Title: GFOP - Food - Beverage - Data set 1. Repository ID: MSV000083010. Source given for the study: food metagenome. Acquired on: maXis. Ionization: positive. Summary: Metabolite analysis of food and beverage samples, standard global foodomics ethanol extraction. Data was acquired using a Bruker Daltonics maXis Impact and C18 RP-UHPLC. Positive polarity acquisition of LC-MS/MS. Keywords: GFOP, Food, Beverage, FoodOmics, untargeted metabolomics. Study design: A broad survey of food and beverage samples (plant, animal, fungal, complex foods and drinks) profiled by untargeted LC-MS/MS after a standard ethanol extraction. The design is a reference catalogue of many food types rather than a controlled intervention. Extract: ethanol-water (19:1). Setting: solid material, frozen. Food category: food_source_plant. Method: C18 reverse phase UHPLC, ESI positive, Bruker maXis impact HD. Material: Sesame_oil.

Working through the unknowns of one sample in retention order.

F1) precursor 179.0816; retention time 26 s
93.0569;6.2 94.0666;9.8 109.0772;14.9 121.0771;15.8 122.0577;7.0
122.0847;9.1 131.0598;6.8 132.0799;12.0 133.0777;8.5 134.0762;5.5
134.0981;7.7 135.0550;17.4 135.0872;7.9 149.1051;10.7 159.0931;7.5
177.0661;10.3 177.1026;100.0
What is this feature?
Best ion formula, uncertain: C9H11N2O2+. Much of the strong signal is not assigned to this ion.

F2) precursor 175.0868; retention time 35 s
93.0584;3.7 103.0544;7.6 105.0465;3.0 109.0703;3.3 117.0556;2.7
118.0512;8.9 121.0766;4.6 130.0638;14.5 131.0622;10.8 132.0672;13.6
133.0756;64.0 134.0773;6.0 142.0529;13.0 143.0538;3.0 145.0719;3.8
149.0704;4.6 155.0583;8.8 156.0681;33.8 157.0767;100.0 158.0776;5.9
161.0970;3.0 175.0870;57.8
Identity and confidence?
C10H11N2O+; most likely C10H10N2O as [M+H]+. No structure assigned.
Assigned peaks: 175.0870 precursor; 157.0767 C10H9N2+ loss of H2O; 156.0681 C10H8N2+•; 149.0704 C8H9N2O+ loss of C2H2; 142.0529 C9H6N2+•; 133.0756 C8H9N2+ loss of C2H2O; 121.0766 C7H9N2+ loss of C3H2O; 103.0544 C8H7+ loss of C2H4N2O

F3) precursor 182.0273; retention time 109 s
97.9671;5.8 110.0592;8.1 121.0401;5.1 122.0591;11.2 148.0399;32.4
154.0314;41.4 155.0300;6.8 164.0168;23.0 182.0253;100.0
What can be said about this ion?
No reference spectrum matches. Formula: undetermined. Losses from the precursor: H2O to 164.0168, CO to 154.0314, H2S to 148.0399.

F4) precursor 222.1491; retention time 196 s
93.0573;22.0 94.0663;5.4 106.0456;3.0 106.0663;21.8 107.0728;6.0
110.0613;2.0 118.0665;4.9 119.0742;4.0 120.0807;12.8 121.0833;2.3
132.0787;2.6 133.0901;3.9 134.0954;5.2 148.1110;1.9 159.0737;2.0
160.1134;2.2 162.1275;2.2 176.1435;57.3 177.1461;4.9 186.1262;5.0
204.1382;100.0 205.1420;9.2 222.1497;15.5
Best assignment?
Best ion formula, uncertain: C13H20NO2+. The call may need more than this one scan.
Assigned peaks: 222.1497 precursor; 204.1382 C13H18NO+ loss of H2O; 176.1435 C12H18N+ loss of CH2O2; 120.0807 C8H10N+; 93.0573 C6H7N+•

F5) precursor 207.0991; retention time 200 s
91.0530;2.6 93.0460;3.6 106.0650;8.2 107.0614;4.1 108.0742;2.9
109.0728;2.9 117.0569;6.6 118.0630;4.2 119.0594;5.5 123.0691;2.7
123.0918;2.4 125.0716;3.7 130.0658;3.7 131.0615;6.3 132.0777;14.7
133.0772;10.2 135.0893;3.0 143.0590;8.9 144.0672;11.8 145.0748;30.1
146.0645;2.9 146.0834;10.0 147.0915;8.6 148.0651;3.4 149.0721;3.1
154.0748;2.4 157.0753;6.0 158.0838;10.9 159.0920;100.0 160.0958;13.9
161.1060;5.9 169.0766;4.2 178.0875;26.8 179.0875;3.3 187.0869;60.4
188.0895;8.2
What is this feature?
Composition C10H16NaO3+; not identified further. Another ion of the same compound would help confirm this. Much of the strong signal is not assigned to this ion.

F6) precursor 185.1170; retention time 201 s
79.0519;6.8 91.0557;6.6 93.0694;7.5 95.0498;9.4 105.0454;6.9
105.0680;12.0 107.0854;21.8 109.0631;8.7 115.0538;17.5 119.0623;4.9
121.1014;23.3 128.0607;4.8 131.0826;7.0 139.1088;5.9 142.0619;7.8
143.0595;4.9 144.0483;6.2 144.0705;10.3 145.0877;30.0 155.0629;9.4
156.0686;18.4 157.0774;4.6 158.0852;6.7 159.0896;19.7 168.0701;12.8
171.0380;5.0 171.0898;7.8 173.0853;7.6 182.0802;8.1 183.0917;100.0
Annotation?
Composition C10H17O3+; not identified further. This scan alone may not settle the call. Much of the strong signal is not assigned to this ion.

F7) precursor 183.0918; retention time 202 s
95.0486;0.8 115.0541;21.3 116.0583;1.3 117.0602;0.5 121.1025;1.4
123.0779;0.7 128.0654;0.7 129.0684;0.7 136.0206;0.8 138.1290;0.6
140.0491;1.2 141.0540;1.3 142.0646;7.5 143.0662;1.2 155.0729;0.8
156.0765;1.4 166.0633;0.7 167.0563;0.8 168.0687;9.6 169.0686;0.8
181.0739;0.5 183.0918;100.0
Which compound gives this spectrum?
Composition C12H11N2+; not identified further. This scan alone may not settle the call.
Assigned peaks: 183.0918 precursor; 168.0687 C11H8N2+•; 142.0646 C10H8N+ loss of C2H3N; 140.0491 C10H6N+ loss of C2H5N; 115.0541 C9H7+ loss of C3H4N2

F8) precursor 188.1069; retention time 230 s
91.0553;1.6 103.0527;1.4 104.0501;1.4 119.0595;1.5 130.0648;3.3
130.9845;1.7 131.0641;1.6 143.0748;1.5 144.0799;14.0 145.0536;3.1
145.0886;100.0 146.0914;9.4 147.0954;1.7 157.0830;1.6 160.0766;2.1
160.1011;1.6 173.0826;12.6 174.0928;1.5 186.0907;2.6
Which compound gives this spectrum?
Best ion formula, uncertain: C12H14NO+. The call may need more than this one scan.
Assigned peaks: 173.0826 C11H11NO+•; 145.0886 C10H11N+•; 144.0799 C10H10N+ loss of C2H4O

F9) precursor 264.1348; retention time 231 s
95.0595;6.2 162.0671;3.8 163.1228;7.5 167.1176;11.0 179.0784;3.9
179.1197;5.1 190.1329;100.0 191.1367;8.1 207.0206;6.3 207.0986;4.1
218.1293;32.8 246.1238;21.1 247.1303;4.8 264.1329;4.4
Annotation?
Best ion formula, uncertain: C13H18N3O3+. Possibly formed in the source.

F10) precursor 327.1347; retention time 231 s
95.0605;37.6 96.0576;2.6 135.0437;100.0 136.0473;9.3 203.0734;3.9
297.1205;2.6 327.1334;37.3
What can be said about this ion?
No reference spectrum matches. Formula candidates: C18H19N2O4+ (74% of fragment height). By mass alone: 95.0605 C5H7N2+.

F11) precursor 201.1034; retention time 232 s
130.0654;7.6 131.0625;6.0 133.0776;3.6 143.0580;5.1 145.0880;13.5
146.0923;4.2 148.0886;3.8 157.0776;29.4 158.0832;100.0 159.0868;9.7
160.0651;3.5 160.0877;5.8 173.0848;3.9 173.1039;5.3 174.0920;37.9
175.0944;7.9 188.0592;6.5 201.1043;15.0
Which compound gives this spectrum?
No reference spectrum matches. Formula: undetermined. Losses from the precursor: HCN to 174.0920. By mass alone: 130.0654 C9H8N+.

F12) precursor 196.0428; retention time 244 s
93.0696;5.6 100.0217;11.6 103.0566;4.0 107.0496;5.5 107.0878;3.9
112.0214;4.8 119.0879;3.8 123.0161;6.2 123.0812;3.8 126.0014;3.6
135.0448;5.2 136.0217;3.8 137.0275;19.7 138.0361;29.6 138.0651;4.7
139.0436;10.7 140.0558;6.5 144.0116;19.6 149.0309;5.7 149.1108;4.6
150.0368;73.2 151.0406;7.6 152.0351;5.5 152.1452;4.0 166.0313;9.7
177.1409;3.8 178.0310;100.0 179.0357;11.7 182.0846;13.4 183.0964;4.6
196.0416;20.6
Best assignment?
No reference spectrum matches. Formula: undetermined. Losses from the precursor: H2O to 178.0310, CH2O2 to 150.0368. By mass alone: 107.0496 C7H7O+, 93.0696 C7H9+.

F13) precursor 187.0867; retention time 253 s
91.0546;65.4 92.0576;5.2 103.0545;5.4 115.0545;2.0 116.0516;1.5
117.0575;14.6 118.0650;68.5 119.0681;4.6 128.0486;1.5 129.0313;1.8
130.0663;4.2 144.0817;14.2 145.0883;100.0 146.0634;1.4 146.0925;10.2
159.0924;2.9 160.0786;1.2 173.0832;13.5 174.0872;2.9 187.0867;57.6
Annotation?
Composition C11H11N2O+; not identified further. This scan alone may not settle the call.
Assigned peaks: 187.0867 precursor; 145.0883 C10H11N+•; 144.0817 C10H10N+ loss of HNCO; 118.0650 C8H8N+ loss of C3H3NO; 117.0575 C8H7N+•; 103.0545 C8H7+ loss of C3H4N2O; 91.0546 C7H7+ loss of C4H4N2O

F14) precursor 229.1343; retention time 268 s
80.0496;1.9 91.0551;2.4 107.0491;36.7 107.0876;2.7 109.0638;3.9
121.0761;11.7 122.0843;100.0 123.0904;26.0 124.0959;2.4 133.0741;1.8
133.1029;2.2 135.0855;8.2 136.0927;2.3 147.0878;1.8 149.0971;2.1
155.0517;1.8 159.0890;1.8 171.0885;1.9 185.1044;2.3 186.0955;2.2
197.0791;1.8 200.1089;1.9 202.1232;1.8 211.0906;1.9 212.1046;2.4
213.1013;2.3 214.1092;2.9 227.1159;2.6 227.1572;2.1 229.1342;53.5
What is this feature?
Best ion formula, uncertain: C14H17N2O+. The call may need more than this one scan.
Assigned peaks: 229.1342 precursor; 122.0843 C7H10N2+•; 121.0761 C7H9N2+; 107.0491 C7H7O+

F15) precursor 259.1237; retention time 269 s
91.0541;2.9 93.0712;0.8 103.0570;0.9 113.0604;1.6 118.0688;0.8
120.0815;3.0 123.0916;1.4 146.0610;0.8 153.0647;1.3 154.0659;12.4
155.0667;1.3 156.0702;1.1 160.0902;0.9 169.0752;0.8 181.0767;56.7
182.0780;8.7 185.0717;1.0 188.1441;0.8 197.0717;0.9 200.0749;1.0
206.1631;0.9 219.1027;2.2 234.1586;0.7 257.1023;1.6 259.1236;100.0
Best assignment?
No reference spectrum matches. Formula: undetermined. Losses from the precursor: C6H6 to 181.0767. By mass alone: 91.0541 C7H7+.

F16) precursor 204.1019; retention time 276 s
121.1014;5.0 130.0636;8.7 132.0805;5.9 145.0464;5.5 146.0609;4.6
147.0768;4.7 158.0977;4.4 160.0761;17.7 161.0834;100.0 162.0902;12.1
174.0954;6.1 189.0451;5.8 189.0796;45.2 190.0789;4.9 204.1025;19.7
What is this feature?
Composition C12H14NO2+; not identified further. This scan alone may not settle the call.
Assigned peaks: 204.1025 precursor; 161.0834 C10H11NO+•; 160.0761 C10H10NO+ loss of C2H4O; 146.0609 C9H8NO+ loss of C3H6O; 132.0805 C9H10N+ loss of C3H4O2; 121.1014 C9H13+ loss of C3HNO2
